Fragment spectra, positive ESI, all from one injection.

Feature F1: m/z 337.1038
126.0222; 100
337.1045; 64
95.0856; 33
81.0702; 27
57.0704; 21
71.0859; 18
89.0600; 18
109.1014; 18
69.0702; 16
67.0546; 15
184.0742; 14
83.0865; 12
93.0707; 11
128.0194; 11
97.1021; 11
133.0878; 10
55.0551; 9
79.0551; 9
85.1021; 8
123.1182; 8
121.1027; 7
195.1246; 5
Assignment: Likely formula C18H18O5 ([M+Na]+, ion C18H18NaO5+). A better scan would help confirm this. tR 5.1 min.

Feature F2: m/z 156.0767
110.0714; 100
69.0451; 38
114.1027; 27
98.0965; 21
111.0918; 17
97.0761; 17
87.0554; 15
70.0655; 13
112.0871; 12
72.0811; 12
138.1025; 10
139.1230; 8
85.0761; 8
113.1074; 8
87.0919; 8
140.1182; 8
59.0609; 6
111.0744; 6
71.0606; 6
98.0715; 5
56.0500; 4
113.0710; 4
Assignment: Mass differences fit CO2 to 112.0871, CH2O2 to 110.0714. Peaks explained: 110.0714 C5H8N3+, 69.0451 C3H5N2+. Tentatively histidine, NC(Cc1c[nH]cn1)C(=O)O (C6H9N3O2, [M+H]+). tR 5.9 min.
Chance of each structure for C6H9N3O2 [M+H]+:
histidine, NC(Cc1c[nH]cn1)C(=O)O 0.63
none of these 0.37

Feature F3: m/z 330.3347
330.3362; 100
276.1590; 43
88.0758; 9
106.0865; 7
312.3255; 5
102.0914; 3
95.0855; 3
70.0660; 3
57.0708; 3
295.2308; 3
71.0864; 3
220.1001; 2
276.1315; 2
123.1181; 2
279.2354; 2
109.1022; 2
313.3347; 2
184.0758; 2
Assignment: Mass differences fit H2O to 312.3255. Fragments: 312.3255 C20H42NO+, 109.1022 C8H13+, 95.0855 C7H11+, 71.0864 C5H11+, 57.0708 C4H9+. Tentative composition C20H44NO2+. tR 5.2 min.

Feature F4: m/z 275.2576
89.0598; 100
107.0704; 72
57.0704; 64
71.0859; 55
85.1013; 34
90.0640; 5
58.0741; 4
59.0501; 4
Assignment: [M+H]+ of C16H34O3; probably 2-(2-dodecoxyethoxy)ethanol, CCCCCCCCCCCCOCCOCCO or a near isomer. tR 5.6 min.
Chance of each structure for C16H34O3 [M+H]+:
2-(2-dodecoxyethoxy)ethanol, CCCCCCCCCCCCOCCOCCO 0.77
none of these 0.23

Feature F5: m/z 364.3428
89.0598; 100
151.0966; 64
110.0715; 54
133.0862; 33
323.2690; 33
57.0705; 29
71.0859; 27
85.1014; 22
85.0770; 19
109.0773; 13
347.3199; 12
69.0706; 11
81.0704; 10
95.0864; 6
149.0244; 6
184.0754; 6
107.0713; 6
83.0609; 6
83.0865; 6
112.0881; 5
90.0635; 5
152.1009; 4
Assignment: Likely formula C20H42O4 ([M+NH4]+, ion C20H46NO4+). tR 5.8 min.
Chance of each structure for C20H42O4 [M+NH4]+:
2-[2-(2-tetradecoxyethoxy)ethoxy]ethanol, CCCCCCCCCCCCCCOCCOCCOCCO 0.44
2-[2-(2-tetradecan-5-yloxyethoxy)ethoxy]ethanol, CCCCCCCCCC(CCCC)OCCOCCOCCO 0.03
none of these 0.53

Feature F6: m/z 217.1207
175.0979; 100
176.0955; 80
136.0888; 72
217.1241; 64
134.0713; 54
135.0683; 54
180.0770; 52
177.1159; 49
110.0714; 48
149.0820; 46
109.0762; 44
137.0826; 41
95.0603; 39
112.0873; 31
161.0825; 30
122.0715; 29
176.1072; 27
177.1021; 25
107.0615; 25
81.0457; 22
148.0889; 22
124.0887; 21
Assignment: By mass alone: 109.0762 C6H9N2+, 95.0603 C5H7N2+, 81.0457 C4H5N2+. No confident formula. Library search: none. tR 5.9 min.

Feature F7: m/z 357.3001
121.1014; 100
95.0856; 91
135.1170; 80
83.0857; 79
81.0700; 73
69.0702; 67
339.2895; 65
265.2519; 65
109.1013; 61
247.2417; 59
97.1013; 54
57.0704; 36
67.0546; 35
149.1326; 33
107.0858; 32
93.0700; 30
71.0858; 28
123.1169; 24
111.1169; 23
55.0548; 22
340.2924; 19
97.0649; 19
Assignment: Mass differences fit H2O to 339.2895. Tentatively the lipid MG 18:1 (C21H40O4, [M+H]+). tR 5.7 min.

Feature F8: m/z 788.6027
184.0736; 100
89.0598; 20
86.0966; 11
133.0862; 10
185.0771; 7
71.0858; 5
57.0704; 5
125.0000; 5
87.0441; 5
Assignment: By mass alone: 89.0598 C4H9O2+, 86.0966 C5H12N+, 71.0858 C5H11+. Possible markers: 89.0598 (polyethylene glycol unit). No confident formula. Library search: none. tR 5.9 min.

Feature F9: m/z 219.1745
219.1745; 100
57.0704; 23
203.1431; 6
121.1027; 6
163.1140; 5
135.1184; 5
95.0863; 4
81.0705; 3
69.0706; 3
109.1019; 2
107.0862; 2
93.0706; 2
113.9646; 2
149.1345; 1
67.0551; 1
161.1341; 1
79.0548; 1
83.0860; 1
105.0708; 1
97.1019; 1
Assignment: Likely formula C15H22O ([M+H]+, ion C15H23O+). tR 5.4 min.
Chance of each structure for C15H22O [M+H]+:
3,5-Di-tert-butylbenzaldehyde, CC(C)(C)c1cc(C=O)cc(C(C)(C)C)c1 0.16
none of these 0.84

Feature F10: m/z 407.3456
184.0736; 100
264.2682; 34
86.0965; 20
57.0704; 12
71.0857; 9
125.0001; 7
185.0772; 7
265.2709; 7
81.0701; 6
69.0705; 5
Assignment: By mass alone: 86.0965 C5H12N+, 81.0701 C6H9+, 71.0857 C5H11+, 57.0704 C4H9+. No confident formula. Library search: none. tR 5.3 min.

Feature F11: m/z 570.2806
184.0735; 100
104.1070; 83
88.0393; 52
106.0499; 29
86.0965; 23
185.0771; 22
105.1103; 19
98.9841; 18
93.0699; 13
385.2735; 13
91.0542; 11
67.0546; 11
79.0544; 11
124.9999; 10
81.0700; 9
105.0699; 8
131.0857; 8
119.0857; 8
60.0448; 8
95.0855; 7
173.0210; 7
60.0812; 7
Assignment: Tentatively the lipid LPS 22:6 (C28H44NO9P, [M+H]+). tR 5.1 min.

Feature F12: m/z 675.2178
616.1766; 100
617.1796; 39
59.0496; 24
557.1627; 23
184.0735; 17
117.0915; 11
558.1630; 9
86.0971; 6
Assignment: By mass alone: 117.0915 C6H13O2+, 86.0971 C5H12N+, 59.0496 C3H7O+. No confident formula. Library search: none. tR 4.8 min.

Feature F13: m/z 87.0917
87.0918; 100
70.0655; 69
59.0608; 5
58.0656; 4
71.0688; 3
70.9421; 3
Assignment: Mass differences fit NH3 to 70.0655. Tentatively Piperazine, C1CNCCN1 (C4H10N2, [M+H]+). tR 5.6 min.
Chance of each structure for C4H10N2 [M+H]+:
Piperazine, C1CNCCN1 0.70
pyrrolidin-3-amine, NC1CCNC1 0.04
none of these 0.26

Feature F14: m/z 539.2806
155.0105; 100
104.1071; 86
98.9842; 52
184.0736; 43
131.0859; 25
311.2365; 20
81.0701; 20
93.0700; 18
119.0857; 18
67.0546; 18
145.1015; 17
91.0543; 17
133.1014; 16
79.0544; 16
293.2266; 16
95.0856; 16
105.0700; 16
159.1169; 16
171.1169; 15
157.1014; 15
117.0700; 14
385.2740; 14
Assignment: By mass alone: 145.1015 C11H13+, 131.0859 C10H11+, 119.0857 C9H11+, 104.1071 C5H14NO+, 93.0700 C7H9+, 91.0543 C7H7+, 81.0701 C6H9+, 67.0546 C5H7+. Possible markers: 104.1071 (choline), 91.0543 (benzyl or tropylium). No confident formula. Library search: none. tR 5.3 min.

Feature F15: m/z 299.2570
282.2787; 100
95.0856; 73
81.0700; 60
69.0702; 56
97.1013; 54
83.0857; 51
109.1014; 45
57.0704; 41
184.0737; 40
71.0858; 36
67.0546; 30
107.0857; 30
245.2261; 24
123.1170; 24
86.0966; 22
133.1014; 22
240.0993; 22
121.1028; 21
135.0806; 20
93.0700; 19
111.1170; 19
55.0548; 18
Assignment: Mass differences fit 3 H2O to 245.2261. By mass alone: 109.1014 C8H13+, 97.1013 C7H13+, 95.0856 C7H11+, 83.0857 C6H11+, 81.0700 C6H9+, 71.0858 C5H11+, 69.0702 C5H9+, 57.0704 C4H9+. No confident formula. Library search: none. tR 5.1 min.

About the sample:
Sample origin: Mus musculus
Acquired on: Q-Exactive
Preparation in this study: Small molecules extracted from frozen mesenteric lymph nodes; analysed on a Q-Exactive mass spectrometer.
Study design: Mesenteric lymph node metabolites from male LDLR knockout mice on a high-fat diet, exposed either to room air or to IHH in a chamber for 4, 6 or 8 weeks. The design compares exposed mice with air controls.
Treatment: IHH exposure in chamber
Time: 4 weeks
Latitude and longitude as deposited: 32.84 N, 117.26 W
Material: mesenteric lymph node
Genotype: LDLR knockout
Medium: high-fat diet
Project: Mouse Mesenteric Lymph Node Metabolites
Accession: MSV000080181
